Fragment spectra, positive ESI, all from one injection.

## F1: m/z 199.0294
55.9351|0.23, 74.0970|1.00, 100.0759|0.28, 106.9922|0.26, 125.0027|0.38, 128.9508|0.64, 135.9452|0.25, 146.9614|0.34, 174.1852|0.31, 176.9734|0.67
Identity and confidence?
No formula scored well. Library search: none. tR 350 s.

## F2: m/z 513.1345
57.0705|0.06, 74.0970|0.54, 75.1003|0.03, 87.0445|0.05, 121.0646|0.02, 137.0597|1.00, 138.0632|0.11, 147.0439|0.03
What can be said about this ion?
Small ions: 74.0970 C4H12N+, 57.0705 C4H9+. No formula scored well. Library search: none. tR 352 s.

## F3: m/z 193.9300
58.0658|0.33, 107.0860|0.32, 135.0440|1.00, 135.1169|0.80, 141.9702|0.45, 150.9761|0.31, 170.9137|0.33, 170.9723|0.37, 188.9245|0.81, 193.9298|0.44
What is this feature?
No formula scored well. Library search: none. tR 352 s.

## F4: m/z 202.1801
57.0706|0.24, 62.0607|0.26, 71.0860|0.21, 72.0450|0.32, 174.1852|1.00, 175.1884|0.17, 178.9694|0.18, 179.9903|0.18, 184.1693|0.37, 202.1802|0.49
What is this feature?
Ion formula C11H24NO2+; adduct and structure open. A better scan would help confirm this. Confidence 0.96. tR 353 s.
Fragment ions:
- 57.0706: C4H9+
- 62.0607: C2H8NO+
- 71.0860: C5H11+
- 72.0450: C3H6NO+
- 174.1852: C10H24NO+ (loss of CO)
- 184.1693: C11H22NO+ (loss of H2O)
- 202.1802: C11H24NO2+ precursor

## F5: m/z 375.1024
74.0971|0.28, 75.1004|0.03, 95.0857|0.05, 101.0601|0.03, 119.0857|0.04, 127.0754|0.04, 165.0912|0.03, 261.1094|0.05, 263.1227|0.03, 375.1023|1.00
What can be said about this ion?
Small ions: 127.0754 C7H11O2+, 119.0857 C9H11+, 101.0601 C5H9O2+, 95.0857 C7H11+, 74.0971 C4H12N+. Ranked ion formulas (unconfirmed): C14H19N2O10+ (66% of fragment height). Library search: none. tR 353 s.

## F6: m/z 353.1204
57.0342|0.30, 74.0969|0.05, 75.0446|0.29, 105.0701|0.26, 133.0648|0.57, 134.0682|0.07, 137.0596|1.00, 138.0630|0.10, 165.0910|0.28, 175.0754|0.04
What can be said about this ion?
Small ions: 133.0648 C9H9O+, 105.0701 C8H9+, 75.0446 C3H7O2+. No formula scored well. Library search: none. tR 354 s.

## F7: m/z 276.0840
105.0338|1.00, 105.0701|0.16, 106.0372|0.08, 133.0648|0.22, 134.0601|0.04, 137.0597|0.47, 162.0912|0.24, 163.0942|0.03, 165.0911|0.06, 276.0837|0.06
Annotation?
Small ions: 133.0648 C9H9O+, 105.0701 C8H9+. Ranked ion formulas (unconfirmed): C12H15NNaO5+ (76% of fragment height). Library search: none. tR 354 s.

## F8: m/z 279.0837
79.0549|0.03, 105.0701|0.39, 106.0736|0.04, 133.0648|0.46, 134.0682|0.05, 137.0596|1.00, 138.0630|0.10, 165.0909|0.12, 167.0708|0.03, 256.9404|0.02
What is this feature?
Best ion formula, uncertain: C12H16NaO6+. Confidence 0.60. tR 354 s.
Fragment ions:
- 105.0701: C8H9+
- 133.0648: C9H9O+
- 137.0596: C8H9O2+
- 165.0909: C10H13O2+

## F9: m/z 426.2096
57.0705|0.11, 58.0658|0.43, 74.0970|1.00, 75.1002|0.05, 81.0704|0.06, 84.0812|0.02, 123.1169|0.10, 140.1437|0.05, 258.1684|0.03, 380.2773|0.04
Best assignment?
Small ions: 140.1437 C9H18N+, 123.1169 C9H15+, 81.0704 C6H9+, 74.0970 C4H12N+, 57.0705 C4H9+. No formula scored well. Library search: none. tR 355 s.

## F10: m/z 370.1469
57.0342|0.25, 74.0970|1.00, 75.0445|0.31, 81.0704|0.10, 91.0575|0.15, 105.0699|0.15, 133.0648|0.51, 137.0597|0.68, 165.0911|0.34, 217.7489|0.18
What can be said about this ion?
Ranked ion formulas (unconfirmed): C21H24NO3S+ (68% of fragment height); C15H25NNaO8+ (64% of fragment height). Top candidate: [M+H]+ of C21H23NO3S. If C21H24NO3S+: peaks explained: 165.0911 C10H13O2+, 137.0597 C8H9O2+, 133.0648 C9H9O+, 105.0699 C8H9+, 91.0575 C4H11S+, 81.0704 C6H9+, 75.0445 C3H7O2+, 74.0970 C4H12N+, 57.0342 C3H5O+. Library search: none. tR 355 s.

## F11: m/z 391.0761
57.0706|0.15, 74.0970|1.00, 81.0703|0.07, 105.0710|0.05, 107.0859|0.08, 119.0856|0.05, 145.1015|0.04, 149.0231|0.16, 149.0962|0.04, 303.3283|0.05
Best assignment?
Small ions: 107.0859 C8H11+, 81.0703 C6H9+, 74.0970 C4H12N+. No formula scored well. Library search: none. tR 355 s.

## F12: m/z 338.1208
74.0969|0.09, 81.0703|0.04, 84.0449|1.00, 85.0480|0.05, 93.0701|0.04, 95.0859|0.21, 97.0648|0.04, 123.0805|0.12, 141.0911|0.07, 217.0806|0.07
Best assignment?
C14H21NNaO7+; most likely C14H21NO7 as [M+Na]+. No structure assigned. A better scan would help confirm this. Confidence 0.72. tR 359 s.
Fragment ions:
- 74.0969: C4H12N+
- 81.0703: C6H9+
- 84.0449: C4H6NO+
- 93.0701: C7H9+
- 95.0859: C7H11+
- 97.0648: C6H9O+
- 123.0805: C8H11O+
- 141.0911: C8H13O2+

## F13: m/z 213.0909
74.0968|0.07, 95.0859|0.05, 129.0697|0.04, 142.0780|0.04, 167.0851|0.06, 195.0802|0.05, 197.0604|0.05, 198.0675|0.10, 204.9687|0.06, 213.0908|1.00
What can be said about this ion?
Ion formula C14H13O2+; adduct and structure open. tR 360 s.

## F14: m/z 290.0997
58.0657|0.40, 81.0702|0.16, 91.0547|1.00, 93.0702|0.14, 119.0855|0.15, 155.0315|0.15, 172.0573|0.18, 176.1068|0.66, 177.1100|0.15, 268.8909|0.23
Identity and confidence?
Small ions: 119.0855 C9H11+, 93.0702 C7H9+, 91.0547 C7H7+, 81.0702 C6H9+, 58.0657 C3H8N+. No formula scored well. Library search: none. tR 364 s.

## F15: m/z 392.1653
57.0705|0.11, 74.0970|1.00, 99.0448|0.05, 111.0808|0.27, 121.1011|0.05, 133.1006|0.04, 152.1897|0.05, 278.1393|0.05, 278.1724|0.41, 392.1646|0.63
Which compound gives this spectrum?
Small ions: 111.0808 C7H11O+, 74.0970 C4H12N+. Ranked ion formulas (unconfirmed): C15H26N3O9+ (64% of fragment height). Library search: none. tR 365 s.

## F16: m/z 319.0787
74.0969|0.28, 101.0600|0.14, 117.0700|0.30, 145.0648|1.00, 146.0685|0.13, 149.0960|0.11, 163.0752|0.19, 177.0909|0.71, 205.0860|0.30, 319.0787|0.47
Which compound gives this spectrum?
Small ions: 145.0648 C10H9O+, 117.0700 C9H9+, 101.0600 C5H9O2+, 74.0969 C4H12N+. No formula scored well. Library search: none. tR 365 s.

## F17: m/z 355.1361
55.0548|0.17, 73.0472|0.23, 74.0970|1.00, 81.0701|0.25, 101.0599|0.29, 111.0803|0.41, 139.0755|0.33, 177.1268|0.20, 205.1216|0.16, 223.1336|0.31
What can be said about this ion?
Small ions: 111.0803 C7H11O+, 101.0599 C5H9O2+, 81.0701 C6H9+, 74.0970 C4H12N+, 55.0548 C4H7+. No formula scored well. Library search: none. tR 367 s.

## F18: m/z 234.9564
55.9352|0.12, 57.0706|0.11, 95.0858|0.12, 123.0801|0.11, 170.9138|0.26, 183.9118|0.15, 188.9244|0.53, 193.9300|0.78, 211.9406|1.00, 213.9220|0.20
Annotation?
Reads as iron adduct ion (FeC5H8N2O3Cl+). Confidence 0.69. tR 370 s.

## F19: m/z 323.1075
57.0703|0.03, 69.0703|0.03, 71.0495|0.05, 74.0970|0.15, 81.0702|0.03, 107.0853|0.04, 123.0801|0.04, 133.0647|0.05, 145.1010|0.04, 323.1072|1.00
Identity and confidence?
Small ions: 81.0702 C6H9+, 74.0970 C4H12N+, 71.0495 C4H7O+, 69.0703 C5H9+, 57.0703 C4H9+. No formula scored well. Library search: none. tR 371 s.

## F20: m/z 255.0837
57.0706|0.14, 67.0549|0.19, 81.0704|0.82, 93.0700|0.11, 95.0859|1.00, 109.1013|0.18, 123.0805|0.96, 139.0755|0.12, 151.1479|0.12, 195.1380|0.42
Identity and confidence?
Small ions: 123.0805 C8H11O+, 95.0859 C7H11+, 93.0700 C7H9+, 81.0704 C6H9+. Ranked ion formulas (unconfirmed): C16H15OS+ (55% of fragment height); C10H16NaO6+ (59% of fragment height). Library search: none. tR 372 s.

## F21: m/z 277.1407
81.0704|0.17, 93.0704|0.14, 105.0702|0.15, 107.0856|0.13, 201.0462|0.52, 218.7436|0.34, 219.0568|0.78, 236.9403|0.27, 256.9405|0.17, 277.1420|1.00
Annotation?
Ion formula C14H22NaO4+; adduct and structure open. Another ion of the same compound would help confirm this. Much of the strong signal is not assigned to this ion. tR 376 s.

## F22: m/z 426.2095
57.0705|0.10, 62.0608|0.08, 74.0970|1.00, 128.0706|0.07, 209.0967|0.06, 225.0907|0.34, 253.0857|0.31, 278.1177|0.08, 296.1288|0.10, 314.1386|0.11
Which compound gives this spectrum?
Small ions: 128.0706 C6H10NO2+, 74.0970 C4H12N+, 57.0705 C4H9+. No formula scored well. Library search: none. tR 376 s.

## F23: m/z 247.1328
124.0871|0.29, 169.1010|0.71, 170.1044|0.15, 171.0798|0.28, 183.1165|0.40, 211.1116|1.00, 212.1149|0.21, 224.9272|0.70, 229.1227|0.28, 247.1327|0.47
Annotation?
Ion formula C15H19O3+; adduct and structure open. A better scan would help confirm this. Confidence 0.98. tR 378 s.
Fragment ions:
- 169.1010: C13H13+ (loss of C2H6O3)
- 183.1165: C14H15+ (loss of CH2O2 + H2O)
- 211.1116: C15H15O+ (loss of 2 H2O)
- 229.1227: C15H17O2+ (loss of H2O)
- 247.1327: C15H19O3+ precursor

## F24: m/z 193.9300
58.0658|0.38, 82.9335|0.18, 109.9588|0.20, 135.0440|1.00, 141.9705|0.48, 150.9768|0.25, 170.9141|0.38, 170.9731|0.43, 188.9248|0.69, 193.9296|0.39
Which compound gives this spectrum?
No formula scored well. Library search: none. tR 379 s.

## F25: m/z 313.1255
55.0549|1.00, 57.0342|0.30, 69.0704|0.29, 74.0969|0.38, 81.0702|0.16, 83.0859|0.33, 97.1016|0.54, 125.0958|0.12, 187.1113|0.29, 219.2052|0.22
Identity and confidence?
Small ions: 97.1016 C7H13+, 83.0859 C6H11+, 81.0702 C6H9+, 74.0969 C4H12N+, 69.0704 C5H9+. No formula scored well. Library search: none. tR 380 s.

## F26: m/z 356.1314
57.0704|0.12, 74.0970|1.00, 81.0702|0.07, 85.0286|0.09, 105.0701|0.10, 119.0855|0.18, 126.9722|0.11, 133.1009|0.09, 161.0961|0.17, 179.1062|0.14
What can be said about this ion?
Ranked ion formulas (unconfirmed): C20H22NO3S+ (68% of fragment height); C14H23NNaO8+ (62% of fragment height). Top candidate: [M+H]+ of C20H21NO3S. If C20H22NO3S+: fragments: 179.1062 C11H15O2+, 161.0961 C11H13O+, 133.1009 C10H13+, 119.0855 C9H11+, 105.0701 C8H9+, 85.0286 C4H5O2+, 81.0702 C6H9+, 74.0970 C4H12N+, 57.0704 C4H9+. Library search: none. tR 382 s.

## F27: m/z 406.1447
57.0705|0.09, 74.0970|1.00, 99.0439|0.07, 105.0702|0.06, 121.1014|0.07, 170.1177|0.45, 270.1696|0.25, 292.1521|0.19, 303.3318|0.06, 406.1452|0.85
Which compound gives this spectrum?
Small ions: 170.1177 C9H16NO2+, 121.1014 C9H13+, 105.0702 C8H9+, 74.0970 C4H12N+, 57.0705 C4H9+. No formula scored well. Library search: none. tR 384 s.

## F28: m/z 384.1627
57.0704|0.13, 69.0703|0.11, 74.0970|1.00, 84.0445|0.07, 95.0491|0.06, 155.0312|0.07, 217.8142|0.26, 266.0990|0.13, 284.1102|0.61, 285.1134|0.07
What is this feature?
Small ions: 95.0491 C6H7O+, 84.0445 C4H6NO+, 74.0970 C4H12N+, 69.0703 C5H9+, 57.0704 C4H9+. No formula scored well. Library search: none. tR 384 s.

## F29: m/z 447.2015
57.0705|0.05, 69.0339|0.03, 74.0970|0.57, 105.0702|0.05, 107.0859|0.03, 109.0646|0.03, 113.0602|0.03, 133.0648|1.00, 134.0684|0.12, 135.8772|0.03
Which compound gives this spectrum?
Best ion formula, uncertain: C24H31O8+. Confidence 0.52. tR 384 s.
Fragment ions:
- 57.0705: C4H9+
- 105.0702: C8H9+
- 133.0648: C9H9O+

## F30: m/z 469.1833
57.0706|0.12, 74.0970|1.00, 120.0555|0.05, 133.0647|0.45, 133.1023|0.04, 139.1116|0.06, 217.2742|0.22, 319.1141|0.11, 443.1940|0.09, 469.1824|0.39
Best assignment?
Ion formula C24H30NaO8+; adduct and structure open. Another ion of the same compound would help confirm this. Much of the strong signal is not assigned to this ion. tR 385 s.

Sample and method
Source given for the study: environmental samples
Instrument: Q Exactive HF
Preparation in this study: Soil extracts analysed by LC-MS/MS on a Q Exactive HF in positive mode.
Sample: setting: forest; method: positive mode LC-MS/MS, Q Exactive HF; material: forest soil
Title: Tuebingen Forest Soil Meta-Metabolome
